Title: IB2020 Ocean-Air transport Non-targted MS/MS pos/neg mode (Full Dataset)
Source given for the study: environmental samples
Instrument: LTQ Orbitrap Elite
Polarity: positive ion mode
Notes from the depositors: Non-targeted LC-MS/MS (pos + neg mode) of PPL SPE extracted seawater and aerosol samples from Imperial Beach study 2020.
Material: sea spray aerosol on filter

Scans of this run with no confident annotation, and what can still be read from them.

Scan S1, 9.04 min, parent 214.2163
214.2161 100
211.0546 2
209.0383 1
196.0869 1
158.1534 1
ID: Ion formula probably C13H28NO+.

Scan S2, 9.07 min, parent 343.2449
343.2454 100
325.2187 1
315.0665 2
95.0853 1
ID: Composition C17H36NaO5+; not identified further. This ion alone may not settle the call.

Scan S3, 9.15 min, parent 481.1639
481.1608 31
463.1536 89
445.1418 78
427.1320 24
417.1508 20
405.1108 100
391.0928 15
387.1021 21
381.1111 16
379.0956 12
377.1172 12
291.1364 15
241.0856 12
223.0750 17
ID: C30H25O6+; most likely C30H24O6 as [M+H]+. No structure assigned. Confidence 0.78.
Peak assignments: 481.1608 = precursor; 463.1536 = C30H23O5+; 445.1418 = C30H21O4+; 427.1320 = C30H19O3+; 405.1108 = C27H17O4+; 381.1111 = C25H17O4+; 379.0956 = C25H15O4+; 377.1172 = C26H17O3+; 291.1364 = C20H19O2+; 241.0856 = C15H13O3+; 223.0750 = C15H11O2+

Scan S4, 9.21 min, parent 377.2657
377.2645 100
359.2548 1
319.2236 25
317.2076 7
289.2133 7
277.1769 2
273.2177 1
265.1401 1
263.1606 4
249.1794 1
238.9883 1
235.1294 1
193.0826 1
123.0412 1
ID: C21H38NaO4+; most likely C21H38O4 as [M+Na]+. No structure assigned. Confidence 0.86.
Peak assignments: 377.2645 = precursor; 359.2548 = C21H36NaO3+; 319.2236 = C18H32NaO3+; 317.2076 = C18H30NaO3+; 289.2133 = C17H30NaO2+; 277.1769 = C15H26NaO3+; 273.2177 = C17H30NaO+; 263.1606 = C14H24NaO3+; 193.0826 = C9H14NaO3+; 123.0412 = C5H8NaO2+

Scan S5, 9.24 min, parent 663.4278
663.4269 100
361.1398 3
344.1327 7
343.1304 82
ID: Ion formula probably C32H64NaO12+. This ion alone may not settle the call.

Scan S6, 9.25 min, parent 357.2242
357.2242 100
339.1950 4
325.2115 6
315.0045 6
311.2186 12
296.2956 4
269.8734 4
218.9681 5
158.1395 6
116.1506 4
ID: Ion formula probably C17H34NaO6+. This scan alone may not settle the call.

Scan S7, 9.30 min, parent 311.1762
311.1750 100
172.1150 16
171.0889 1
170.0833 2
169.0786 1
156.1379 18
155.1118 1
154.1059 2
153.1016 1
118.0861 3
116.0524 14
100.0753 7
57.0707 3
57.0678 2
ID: By mass alone: 156.1379 C9H18NO+, 118.0861 C5H12NO2+, 100.0753 C5H10NO+.

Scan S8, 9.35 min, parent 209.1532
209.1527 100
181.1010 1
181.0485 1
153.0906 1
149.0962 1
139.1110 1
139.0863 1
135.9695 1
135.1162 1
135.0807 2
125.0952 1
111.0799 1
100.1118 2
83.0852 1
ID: Composition C13H21O2+; not identified further. Confidence 0.93.
Peak assignments: 209.1527 = precursor; 153.0906 = C9H13O2+; 149.0962 = C10H13O+; 139.1110 = C9H15O+; 135.1162 = C10H15+; 135.0807 = C9H11O+; 125.0952 = C8H13O+; 111.0799 = C7H11O+; 83.0852 = C6H11+

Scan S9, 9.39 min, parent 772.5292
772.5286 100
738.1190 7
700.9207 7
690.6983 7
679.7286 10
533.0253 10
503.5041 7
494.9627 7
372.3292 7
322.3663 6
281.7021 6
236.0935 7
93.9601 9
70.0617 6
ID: Composition C39H71N7NaO7+; not identified further. This ion alone may not settle the call.

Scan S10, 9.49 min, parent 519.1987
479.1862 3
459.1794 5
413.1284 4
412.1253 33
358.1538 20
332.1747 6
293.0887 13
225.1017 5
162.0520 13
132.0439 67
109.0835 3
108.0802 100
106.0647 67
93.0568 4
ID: C29H26F3N4O2+; most likely C29H25F3N4O2 as [M+H]+. No structure assigned. Class: Benzene and substituted derivatives. Confidence 0.86.
Peak assignments: 358.1538 = C22H20N3O2+; 293.0887 = C15H12F3N2O+; 162.0520 = C7H7F3N+; 132.0439 = C8H6NO+; 108.0802 = C7H10N+; 106.0647 = C7H8N+

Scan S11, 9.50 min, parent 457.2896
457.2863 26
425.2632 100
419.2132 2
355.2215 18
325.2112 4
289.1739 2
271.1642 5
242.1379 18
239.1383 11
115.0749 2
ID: Ion formula probably C23H41N2O7+. Confidence 0.64.
Peak assignments: 457.2863 = precursor; 425.2632 = C22H37N2O6+; 355.2215 = C18H31N2O5+; 325.2112 = C17H29N2O4+; 271.1642 = C13H23N2O4+; 242.1379 = C12H20NO4+; 239.1383 = C12H19N2O3+

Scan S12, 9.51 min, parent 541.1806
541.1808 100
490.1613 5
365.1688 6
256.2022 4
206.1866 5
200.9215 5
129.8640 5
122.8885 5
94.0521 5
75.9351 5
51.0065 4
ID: Composition C29H25F3N4NaO2+; not identified further. This ion alone may not settle the call.

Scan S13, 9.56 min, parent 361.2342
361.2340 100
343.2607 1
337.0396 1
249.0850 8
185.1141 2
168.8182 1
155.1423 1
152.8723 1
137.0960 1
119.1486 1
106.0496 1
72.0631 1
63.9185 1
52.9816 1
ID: Composition C20H34NaO4+; not identified further. This scan alone may not settle the call.

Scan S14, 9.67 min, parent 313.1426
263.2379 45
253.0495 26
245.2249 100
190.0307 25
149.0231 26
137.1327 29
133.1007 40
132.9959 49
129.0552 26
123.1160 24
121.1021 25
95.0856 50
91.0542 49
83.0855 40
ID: C19H21O4+; most likely C19H20O4 as [M+H]+. No structure assigned.

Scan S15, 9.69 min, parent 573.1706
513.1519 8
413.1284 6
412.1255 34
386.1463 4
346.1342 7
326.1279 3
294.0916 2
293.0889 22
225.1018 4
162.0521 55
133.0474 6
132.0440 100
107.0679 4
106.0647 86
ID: Tentatively O=C(Nc1ccc(Cc2ccc(NC(=O)Nc3ccccc3C(F)(F)F)cc2)cc1)Nc1ccccc1C(F)(F)F (C29H22F6N4O2, [M+H]+). Confidence 0.56.
Peak assignments: 412.1255 = C22H17F3N3O2+; 293.0889 = C15H12F3N2O+; 162.0521 = C7H7F3N+; 132.0440 = C8H6NO+; 106.0647 = C7H8N+
Candidates for C29H22F6N4O2 [M+H]+, with the chance of each: O=C(Nc1ccc(Cc2ccc(NC(=O)Nc3ccccc3C(F)(F)F)cc2)cc1)Nc1ccccc1C(F)(F)F (56%); O=C(Nc1ccc(Cc2ccc(NC(=O)Nc3cccc(C(F)(F)F)c3)cc2)cc1)Nc1cccc(C(F)(F)F)c1 (11%); something else (33%)

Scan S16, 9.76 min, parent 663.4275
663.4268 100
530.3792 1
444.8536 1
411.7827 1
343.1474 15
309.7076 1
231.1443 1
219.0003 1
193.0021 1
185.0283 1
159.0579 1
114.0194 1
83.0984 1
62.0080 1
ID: Composition C32H64NaO12+; not identified further. This ion alone may not settle the call.

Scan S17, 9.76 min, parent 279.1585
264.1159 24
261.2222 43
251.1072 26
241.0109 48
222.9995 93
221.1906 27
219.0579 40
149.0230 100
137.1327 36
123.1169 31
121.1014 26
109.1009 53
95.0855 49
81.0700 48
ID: Composition C16H23O4+; not identified further.

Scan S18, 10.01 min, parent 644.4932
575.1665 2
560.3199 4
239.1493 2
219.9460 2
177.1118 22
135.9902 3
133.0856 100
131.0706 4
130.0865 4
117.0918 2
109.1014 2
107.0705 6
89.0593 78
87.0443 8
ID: C32H70NO11+; most likely C32H66O11 as [M+NH4]+. No structure assigned. Class: Organooxygen compounds. Confidence 0.87.
Peak assignments: 177.1118 = C8H17O4+; 133.0856 = C6H13O3+; 131.0706 = C6H11O3+; 107.0705 = C4H11O3+; 89.0593 = C4H9O2+; 87.0443 = C4H7O2+
Candidates for C32H66O11 [M+NH4]+, with the chance of each: CCCCCCCCCCCCOCCOCCOCCOCCOCCOCCOCCOCCOCCOCCO (37%); CC(C)CC(C)CC(CC(C)C)OCCOCCOCCOCCOCCOCCOCCOCCOCCOCCO (6%); CCCCCCCCCCC(C)OCCOCCOCCOCCOCCOCCOCCOCCOCCOCCO (in silico) (4%); something else (53%)

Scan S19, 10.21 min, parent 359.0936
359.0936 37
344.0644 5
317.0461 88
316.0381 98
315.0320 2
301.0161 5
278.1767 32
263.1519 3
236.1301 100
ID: Tentative formulas, best first: C22H16ClN2O+, score 0.88. The first would be C22H15ClN2O as [M+H]+. Precursor loses C3H6 to 317.0461.

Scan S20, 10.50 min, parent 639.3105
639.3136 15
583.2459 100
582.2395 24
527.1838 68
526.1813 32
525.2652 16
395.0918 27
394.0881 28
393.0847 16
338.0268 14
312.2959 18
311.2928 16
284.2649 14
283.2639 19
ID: Ion formula probably C33H51O8P2+. The selected precursor is its M+2 isotope peak.

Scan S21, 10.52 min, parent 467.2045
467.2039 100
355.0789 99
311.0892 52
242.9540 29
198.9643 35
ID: Tentative formulas, best first: C19H35N2O9S+, score 0.54. Under C19H35N2O9S+: fragments: 355.0789 C11H19N2O9S+, 311.0892 C10H19N2O7S+, 242.9540 C3H3N2O9S+, 198.9643 C2H3N2O7S+.

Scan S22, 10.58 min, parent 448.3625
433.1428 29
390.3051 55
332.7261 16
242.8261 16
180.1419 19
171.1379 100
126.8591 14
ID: Ion formula probably C24H50NO6+.

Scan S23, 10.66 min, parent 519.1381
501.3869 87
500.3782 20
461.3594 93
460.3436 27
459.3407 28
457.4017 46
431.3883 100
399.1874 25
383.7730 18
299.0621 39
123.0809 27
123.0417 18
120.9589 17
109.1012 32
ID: Likely siloxane background ion. This scan alone may not settle the call. Confidence 0.93.

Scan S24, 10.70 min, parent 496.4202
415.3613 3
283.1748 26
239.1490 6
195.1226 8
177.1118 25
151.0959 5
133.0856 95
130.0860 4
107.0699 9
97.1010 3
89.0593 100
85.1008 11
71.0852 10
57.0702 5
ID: C26H58NO7+; most likely C26H54O7 as [M+NH4]+. No structure assigned. Confidence 0.89.
Peak assignments: 283.1748 = C12H27O7+; 239.1490 = C10H23O6+; 195.1226 = C8H19O5+; 151.0959 = C6H15O4+; 107.0699 = C4H11O3+; 85.1008 = C6H13+; 71.0852 = C5H11+; 57.0702 = C4H9+
Candidates for C26H54O7 [M+NH4]+, with the chance of each: 3,6,9,12,15,18-Hexaoxadotriacontan-1-ol, CCCCCCCCCCCCCCOCCOCCOCCOCCOCCOCCO (30%); CCCCCCCCCCCCC(C)OCCOCCOCCOCCOCCOCCO (in silico) (7%); something else (63%)

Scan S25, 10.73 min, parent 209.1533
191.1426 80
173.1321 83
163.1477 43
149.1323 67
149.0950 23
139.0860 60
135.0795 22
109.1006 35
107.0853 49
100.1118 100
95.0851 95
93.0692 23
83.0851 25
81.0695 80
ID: Precursor loses H2O to 191.1426, 2 H2O to 173.1321, CH2O2 to 163.1477, C2H4O2 to 149.1323. By mass alone: 163.1477 C12H19+, 149.1323 C11H17+, 139.0860 C7H11N2O+, 109.1006 C8H13+, 107.0853 C8H11+, 100.1118 C6H14N+, 95.0851 C7H11+, 93.0692 C7H9+, 83.0851 C6H11+, 81.0695 C6H9+.

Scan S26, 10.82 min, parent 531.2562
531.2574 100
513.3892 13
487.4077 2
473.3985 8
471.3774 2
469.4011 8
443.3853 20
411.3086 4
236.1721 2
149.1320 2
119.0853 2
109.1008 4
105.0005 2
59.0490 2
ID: By mass alone: 149.1320 C11H17+, 119.0853 C9H11+, 109.1008 C8H13+, 59.0490 C3H7O+.

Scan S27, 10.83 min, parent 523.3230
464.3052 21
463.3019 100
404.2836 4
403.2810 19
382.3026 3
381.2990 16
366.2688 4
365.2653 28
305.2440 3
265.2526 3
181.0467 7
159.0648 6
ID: [M+Na]+ of C27H48O8; a weak lead is 2,3-diacetyloxypropyl 12-acetyloxyoctadecanoate, CCCCCCC(CCCCCCCCCCC(=O)OCC(COC(C)=O)OC(C)=O)OC(C)=O or something close to it. Confidence 0.52.
Peak assignments: 463.3019 = C25H44NaO6+; 403.2810 = C23H40NaO4+; 381.2990 = C23H41O4+; 365.2653 = C20H38NaO4+; 181.0467 = C7H10NaO4+; 159.0648 = C7H11O4+
Candidates for C27H48O8 [M+Na]+, with the chance of each: 2,3-diacetyloxypropyl 12-acetyloxyoctadecanoate, CCCCCCC(CCCCCCCCCCC(=O)OCC(COC(C)=O)OC(C)=O)OC(C)=O (37%); 1,3-diacetyloxypropan-2-yl 12-acetyloxyoctadecanoate, CCCCCCC(CCCCCCCCCCC(=O)OC(COC(C)=O)COC(C)=O)OC(C)=O (7%); CCCCCCCC(CCCCCCCCCC(=O)OCC(COC(C)=O)OC(C)=O)OC(C)=O (6%); 2,3-diacetyloxypropyl 3-acetyloxyoctadecanoate, CCCCCCCCCCCCCCCC(CC(=O)OCC(COC(C)=O)OC(C)=O)OC(C)=O (3%); something else (47%)

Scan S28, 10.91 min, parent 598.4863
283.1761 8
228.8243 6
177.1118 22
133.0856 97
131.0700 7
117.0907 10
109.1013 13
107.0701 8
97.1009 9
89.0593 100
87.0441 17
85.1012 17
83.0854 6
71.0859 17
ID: [M+NH4]+ of C31H64O9; a weak lead is CCCCCCCCCCCCCCCOCCOCCOCCOCCOCCOCCOCCOCCO or something close to it. Confidence 0.64.
Peak assignments: 131.0700 = C6H11O3+; 117.0907 = C6H13O2+; 109.1013 = C8H13+; 107.0701 = C4H11O3+; 97.1009 = C7H13+; 87.0441 = C4H7O2+; 85.1012 = C6H13+; 83.0854 = C6H11+; 71.0859 = C5H11+
Candidates for C31H64O9 [M+NH4]+, with the chance of each: CCCCCCCCCCCCCCCOCCOCCOCCOCCOCCOCCOCCOCCO (64%); something else (36%)

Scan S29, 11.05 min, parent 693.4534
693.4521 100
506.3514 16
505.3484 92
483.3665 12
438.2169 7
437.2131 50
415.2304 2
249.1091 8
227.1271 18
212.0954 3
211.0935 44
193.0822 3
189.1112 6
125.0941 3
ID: Ion formula probably C37H66NaO10+.
Peak assignments: 693.4521 = precursor; 505.3484 = C28H50NaO6+; 483.3665 = C28H51O6+; 437.2131 = C21H34NaO8+; 249.1091 = C12H18NaO4+; 227.1271 = C12H19O4+; 211.0935 = C9H16NaO4+; 189.1112 = C9H17O4+
